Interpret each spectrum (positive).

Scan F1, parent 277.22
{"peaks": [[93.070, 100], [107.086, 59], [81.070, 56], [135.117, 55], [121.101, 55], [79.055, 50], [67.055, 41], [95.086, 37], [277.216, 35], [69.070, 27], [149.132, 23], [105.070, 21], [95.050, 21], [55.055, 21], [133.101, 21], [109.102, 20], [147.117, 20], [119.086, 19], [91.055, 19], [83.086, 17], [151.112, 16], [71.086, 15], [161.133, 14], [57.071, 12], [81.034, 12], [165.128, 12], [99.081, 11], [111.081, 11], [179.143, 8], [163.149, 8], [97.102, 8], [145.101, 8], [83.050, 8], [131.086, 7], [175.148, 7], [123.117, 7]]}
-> Fragments with one fitting formula: 71.086 C5H11+, 69.070 C5H9+, 67.055 C5H7+. Formula: undetermined. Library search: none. Retention 508 s.

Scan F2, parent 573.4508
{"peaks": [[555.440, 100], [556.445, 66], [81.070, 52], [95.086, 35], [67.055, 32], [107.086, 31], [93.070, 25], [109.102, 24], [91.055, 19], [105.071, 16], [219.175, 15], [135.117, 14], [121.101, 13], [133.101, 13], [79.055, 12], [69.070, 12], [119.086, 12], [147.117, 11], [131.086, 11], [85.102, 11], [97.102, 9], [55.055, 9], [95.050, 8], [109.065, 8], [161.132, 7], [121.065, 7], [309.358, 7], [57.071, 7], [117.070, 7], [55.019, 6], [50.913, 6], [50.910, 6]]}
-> Fragments with one fitting formula: 109.102 C8H13+, 107.086 C8H11+, 95.086 C7H11+, 93.070 C7H9+, 81.070 C6H9+. Formula: undetermined. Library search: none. Retention 509 s.

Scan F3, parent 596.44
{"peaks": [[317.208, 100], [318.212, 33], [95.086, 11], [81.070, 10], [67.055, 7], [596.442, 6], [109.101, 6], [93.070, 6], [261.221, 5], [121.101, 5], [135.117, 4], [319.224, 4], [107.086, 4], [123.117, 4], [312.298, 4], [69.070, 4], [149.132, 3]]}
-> Fragments with one fitting formula: 109.101 C8H13+, 95.086 C7H11+, 93.070 C7H9+, 81.070 C6H9+, 67.055 C5H7+. Formula: undetermined. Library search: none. Retention 510 s.

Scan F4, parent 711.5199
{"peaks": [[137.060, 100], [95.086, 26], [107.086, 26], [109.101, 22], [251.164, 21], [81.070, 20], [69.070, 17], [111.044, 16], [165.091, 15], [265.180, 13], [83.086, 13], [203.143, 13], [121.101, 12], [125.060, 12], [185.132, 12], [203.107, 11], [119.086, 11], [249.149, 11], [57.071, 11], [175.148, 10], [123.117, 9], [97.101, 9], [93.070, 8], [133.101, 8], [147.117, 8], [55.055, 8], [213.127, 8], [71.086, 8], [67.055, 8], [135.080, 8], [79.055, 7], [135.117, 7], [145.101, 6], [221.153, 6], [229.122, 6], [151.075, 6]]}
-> Fragments with one fitting formula: 109.101 C8H13+, 107.086 C8H11+, 95.086 C7H11+, 81.070 C6H9+, 69.070 C5H9+. Formula: undetermined. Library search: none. Retention 510 s.

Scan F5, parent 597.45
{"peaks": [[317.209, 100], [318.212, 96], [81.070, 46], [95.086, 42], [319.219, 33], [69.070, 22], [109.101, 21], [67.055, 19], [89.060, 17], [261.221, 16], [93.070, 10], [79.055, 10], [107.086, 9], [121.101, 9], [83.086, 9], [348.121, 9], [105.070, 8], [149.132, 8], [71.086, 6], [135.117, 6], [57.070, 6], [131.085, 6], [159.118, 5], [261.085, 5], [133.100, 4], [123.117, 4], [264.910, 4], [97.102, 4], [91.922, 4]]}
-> Fragments with one fitting formula: 109.101 C8H13+, 95.086 C7H11+, 81.070 C6H9+, 69.070 C5H9+, 67.055 C5H7+. Formula: undetermined. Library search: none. Retention 510 s.

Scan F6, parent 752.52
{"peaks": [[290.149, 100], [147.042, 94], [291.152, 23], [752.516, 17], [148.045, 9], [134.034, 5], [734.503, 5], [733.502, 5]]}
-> Formula: undetermined. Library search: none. Retention 511 s.

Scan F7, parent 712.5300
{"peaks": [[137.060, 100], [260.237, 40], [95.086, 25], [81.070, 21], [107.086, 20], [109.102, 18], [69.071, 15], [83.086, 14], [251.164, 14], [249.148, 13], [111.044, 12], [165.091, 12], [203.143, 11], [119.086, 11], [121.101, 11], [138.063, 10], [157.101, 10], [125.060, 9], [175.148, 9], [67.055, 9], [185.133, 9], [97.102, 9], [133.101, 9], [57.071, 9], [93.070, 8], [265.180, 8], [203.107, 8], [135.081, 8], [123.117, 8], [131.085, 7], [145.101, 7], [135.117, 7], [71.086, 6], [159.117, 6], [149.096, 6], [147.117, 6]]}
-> Fragments with one fitting formula: 109.102 C8H13+, 107.086 C8H11+, 95.086 C7H11+, 81.070 C6H9+, 69.071 C5H9+. Formula: undetermined. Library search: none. Retention 512 s.

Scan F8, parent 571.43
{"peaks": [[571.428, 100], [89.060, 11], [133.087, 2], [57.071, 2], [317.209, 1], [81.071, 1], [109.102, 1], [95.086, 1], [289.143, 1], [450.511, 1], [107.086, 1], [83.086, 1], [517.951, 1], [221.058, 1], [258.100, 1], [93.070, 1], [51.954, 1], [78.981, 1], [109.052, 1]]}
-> Fragments with one fitting formula: 133.087 C6H13O3+, 109.102 C8H13+, 95.086 C7H11+, 89.060 C4H9O2+, 81.071 C6H9+. Often a marker: 133.087 (polyethylene glycol unit), 89.060 (polyethylene glycol unit); isomers are possible. Formula: undetermined. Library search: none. Retention 512 s.

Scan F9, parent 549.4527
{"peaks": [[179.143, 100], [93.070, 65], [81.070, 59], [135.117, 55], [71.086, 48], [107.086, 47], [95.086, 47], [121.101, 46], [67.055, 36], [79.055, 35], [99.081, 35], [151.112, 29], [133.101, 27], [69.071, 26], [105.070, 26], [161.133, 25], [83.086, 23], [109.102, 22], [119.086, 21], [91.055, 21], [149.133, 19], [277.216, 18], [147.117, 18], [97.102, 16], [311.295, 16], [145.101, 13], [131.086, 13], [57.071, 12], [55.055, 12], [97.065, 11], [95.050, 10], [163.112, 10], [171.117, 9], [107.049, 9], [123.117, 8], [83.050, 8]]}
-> Fragments with one fitting formula: 135.117 C10H15+, 107.086 C8H11+, 93.070 C7H9+, 81.070 C6H9+, 71.086 C5H11+. Formula: undetermined. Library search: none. Retention 512 s.

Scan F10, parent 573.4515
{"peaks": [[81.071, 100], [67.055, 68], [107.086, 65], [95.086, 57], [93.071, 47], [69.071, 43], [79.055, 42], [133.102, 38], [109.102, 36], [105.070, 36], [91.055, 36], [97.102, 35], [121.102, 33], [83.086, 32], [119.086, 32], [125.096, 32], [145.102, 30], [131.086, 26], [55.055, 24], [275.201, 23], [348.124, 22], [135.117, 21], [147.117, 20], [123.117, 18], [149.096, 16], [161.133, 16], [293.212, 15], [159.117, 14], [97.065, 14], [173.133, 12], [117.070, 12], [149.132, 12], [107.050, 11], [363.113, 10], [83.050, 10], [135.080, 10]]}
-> Fragments with one fitting formula: 107.086 C8H11+, 95.086 C7H11+, 93.071 C7H9+, 81.071 C6H9+, 79.055 C6H7+. Formula: undetermined. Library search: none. Retention 513 s.

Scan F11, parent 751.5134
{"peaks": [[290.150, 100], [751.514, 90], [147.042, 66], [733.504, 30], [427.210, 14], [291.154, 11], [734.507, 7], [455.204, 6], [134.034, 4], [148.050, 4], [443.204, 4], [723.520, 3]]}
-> Formula: undetermined. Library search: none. Retention 513 s.

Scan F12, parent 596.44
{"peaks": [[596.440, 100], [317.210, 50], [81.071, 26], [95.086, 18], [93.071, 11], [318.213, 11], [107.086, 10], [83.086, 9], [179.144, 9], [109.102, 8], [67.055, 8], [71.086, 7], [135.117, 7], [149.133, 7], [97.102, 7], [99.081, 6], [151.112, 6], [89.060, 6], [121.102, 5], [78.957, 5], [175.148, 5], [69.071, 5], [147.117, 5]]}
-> Fragments with one fitting formula: 135.117 C10H15+, 109.102 C8H13+, 107.086 C8H11+, 93.071 C7H9+, 83.086 C6H11+. Formula: undetermined. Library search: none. Retention 513 s.

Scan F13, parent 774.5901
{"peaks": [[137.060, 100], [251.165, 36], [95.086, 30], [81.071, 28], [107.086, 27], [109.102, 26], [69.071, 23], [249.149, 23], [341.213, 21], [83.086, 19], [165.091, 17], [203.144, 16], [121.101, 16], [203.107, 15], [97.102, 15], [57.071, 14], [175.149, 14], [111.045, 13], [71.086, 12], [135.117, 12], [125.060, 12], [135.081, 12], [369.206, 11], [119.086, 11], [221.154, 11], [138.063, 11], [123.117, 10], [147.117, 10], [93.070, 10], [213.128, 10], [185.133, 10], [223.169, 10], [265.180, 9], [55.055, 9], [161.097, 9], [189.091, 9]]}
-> Fragments with one fitting formula: 137.060 C8H9O2+, 109.102 C8H13+, 107.086 C8H11+, 95.086 C7H11+, 81.071 C6H9+. Formula: undetermined. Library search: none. Retention 513 s.

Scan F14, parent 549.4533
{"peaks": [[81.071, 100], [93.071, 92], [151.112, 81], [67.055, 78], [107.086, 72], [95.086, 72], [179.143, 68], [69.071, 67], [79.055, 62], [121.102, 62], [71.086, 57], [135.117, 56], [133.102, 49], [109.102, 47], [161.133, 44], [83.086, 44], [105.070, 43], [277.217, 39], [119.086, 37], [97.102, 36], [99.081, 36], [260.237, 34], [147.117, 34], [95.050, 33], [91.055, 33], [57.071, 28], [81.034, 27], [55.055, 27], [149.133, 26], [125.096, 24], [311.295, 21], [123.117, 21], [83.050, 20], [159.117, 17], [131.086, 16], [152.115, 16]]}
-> Fragments with one fitting formula: 151.112 C10H15O+, 107.086 C8H11+, 95.086 C7H11+, 93.071 C7H9+, 81.071 C6H9+. Formula: undetermined. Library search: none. Retention 513 s.

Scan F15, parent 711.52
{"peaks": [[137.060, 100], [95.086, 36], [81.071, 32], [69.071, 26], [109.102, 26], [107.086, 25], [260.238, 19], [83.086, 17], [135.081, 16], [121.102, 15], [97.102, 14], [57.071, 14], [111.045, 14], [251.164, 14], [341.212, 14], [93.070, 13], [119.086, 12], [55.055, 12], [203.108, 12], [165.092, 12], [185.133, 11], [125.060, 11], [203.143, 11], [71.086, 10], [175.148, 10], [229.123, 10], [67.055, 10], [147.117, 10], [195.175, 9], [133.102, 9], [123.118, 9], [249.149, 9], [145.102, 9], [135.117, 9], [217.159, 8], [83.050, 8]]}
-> Fragments with one fitting formula: 137.060 C8H9O2+, 109.102 C8H13+, 107.086 C8H11+, 95.086 C7H11+, 83.086 C6H11+. Formula: undetermined. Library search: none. Retention 513 s.

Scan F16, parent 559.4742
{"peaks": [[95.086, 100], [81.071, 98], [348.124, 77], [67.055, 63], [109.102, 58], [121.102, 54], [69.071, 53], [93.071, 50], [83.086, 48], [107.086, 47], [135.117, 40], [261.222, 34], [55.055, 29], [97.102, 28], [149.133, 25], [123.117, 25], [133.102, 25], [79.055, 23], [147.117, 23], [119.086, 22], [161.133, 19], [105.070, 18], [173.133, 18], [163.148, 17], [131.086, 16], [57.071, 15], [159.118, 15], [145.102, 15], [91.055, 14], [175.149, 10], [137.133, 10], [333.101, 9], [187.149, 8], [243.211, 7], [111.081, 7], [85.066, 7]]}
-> Fragments with one fitting formula: 135.117 C10H15+, 109.102 C8H13+, 107.086 C8H11+, 95.086 C7H11+, 93.071 C7H9+. Formula: undetermined. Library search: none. Retention 514 s.

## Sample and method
Organism or sample type: Euphorbiaceae
Mass spectrometer: Q-Exactive Plus
Preparation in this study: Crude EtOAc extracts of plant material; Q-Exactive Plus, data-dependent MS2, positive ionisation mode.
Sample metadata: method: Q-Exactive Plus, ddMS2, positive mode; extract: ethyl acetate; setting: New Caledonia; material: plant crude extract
Dataset: New Caledonian Euphorbiaceae part1
